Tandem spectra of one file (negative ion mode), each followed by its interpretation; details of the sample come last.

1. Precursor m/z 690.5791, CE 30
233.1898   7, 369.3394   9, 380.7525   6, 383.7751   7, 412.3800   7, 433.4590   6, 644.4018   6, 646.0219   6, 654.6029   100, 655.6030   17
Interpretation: Likely the lipid Cer 40:0;O4 (C40H81NO5, [M+Cl]-). Another ion of the same compound would help confirm this. (p = 0.78). RT = 17.3 min.
Peak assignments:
- 654.6029 C40H80NO5- (loss of HCl)
- 412.3800 C25H50NO3-

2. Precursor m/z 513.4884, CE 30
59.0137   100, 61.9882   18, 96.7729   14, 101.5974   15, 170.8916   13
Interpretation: Best ion formula, uncertain: C32H65O4-. (p = 0.72). RT = 17.3 min.
Peak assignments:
- 59.0137 C2H3O2-

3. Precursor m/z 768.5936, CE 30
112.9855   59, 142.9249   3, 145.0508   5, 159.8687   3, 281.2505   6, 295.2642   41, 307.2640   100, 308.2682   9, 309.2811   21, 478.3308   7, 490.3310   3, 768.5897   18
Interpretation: Tentatively the lipid Cer 40:0;O4 (C40H81NO5, [M+CF3COO]-). Another ion of the same compound would help confirm this. (p = 0.51). RT = 17.3 min.
Peak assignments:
- 768.5897 precursor
- 307.2640 C20H35O2-
- 295.2642 C19H35O2-
- 145.0508 C6H9O4-
- 112.9855 C2F3O2-

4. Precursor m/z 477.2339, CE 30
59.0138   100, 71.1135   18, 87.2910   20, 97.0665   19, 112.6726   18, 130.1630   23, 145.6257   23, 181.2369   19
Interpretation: Best ion formula, uncertain: C22H37O11-. This scan alone may not settle the call. Much of the strong signal is not assigned to this ion. RT = 17.3 min

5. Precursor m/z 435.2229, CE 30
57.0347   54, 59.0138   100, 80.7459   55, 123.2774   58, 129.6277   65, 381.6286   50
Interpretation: Best ion formula, uncertain: C20H35O10-. This scan alone may not settle the call. Much of the strong signal is not assigned to this ion. RT = 17.3 min

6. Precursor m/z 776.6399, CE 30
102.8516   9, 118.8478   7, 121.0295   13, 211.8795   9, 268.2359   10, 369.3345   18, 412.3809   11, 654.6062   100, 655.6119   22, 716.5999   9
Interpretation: Best ion formula, uncertain: C47H86NO7-. RT = 17.3 min

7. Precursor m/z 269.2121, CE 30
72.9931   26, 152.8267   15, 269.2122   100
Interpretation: The ion is C16H29O3-. This scan alone may not settle the call. (p = 0.91) The spectrum may be mixed. RT = 17.3 min.
Peak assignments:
- 269.2122 precursor
- 72.9931 C2HO3-

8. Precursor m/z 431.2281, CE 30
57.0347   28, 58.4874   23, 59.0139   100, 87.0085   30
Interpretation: The ion is C21H35O9-. (p = 1.00). RT = 17.3 min.
Peak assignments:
- 87.0085 C3H3O3-
- 59.0139 C2H3O2-
- 57.0347 C3H5O-

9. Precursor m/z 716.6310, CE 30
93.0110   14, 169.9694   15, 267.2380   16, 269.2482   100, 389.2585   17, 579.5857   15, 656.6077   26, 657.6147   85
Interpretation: Best ion formula, uncertain: C42H84NO7-. What was isolated is the M+2 isotope of that ion. RT = 17.3 min

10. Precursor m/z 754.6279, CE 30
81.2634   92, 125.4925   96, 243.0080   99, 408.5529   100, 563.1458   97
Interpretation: Best ion formula, uncertain: C45H85O8-. What was isolated is the M+1 isotope of that ion. RT = 17.4 min

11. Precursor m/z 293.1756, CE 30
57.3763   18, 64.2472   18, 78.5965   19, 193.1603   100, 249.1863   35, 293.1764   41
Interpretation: Ion C17H25O4-, likely [M-H]- of C17H26O4; structure open. This scan alone may not settle the call. (p = 0.79). RT = 17.4 min.
Peak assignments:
- 293.1764 precursor
- 249.1863 C16H25O2- (loss of CO2)
- 193.1603 C13H21O-

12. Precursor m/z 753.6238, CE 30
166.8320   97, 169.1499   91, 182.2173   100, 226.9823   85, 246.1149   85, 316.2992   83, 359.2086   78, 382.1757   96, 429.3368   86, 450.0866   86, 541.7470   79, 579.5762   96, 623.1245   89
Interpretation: Best ion formula, uncertain: C45H85O8-. This scan alone may not settle the call. RT = 17.3 min

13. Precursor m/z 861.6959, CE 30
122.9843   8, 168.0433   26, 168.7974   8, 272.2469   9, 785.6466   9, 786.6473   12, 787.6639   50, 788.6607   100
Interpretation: Best ion formula, uncertain: C48H96N2O8P-. What was isolated is the M+2 isotope of that ion. RT = 17.4 min

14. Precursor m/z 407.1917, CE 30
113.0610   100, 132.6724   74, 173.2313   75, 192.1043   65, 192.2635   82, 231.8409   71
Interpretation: Best ion formula, uncertain: C18H31O10-. Much of the strong signal is not assigned to this ion. RT = 17.4 min

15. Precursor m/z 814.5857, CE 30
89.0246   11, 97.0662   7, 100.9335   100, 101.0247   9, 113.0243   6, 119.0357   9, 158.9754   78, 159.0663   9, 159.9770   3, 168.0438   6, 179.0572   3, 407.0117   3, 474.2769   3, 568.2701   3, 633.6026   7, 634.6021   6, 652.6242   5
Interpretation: No formula scored well. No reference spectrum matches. RT = 17.3 min

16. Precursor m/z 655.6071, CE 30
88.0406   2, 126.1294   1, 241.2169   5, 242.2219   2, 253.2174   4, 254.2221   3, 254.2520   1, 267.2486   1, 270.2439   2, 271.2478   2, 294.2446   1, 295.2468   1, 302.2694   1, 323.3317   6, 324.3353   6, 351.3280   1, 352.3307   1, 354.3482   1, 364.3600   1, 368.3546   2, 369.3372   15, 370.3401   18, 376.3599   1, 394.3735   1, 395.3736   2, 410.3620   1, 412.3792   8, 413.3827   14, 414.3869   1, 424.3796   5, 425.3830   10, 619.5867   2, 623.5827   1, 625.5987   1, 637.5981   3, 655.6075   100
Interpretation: The ion is C40H80NO5-. What was isolated is the M+1 isotope of that ion. RT = 17.3 min

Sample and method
Organism or sample type: Caenorhabditis elegans
MS platform: Thermo Orbitrap ID-X Tribrid
Study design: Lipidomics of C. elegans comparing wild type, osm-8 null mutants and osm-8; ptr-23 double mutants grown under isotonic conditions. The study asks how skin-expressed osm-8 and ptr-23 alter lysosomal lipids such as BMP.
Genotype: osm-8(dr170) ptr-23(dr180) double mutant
Material: whole worms (day 1 adults)
Medium: NGM plates with OP50, 51 mM NaCl
Method: negative mode lipidomics, C18
Time: day 1 adult
Data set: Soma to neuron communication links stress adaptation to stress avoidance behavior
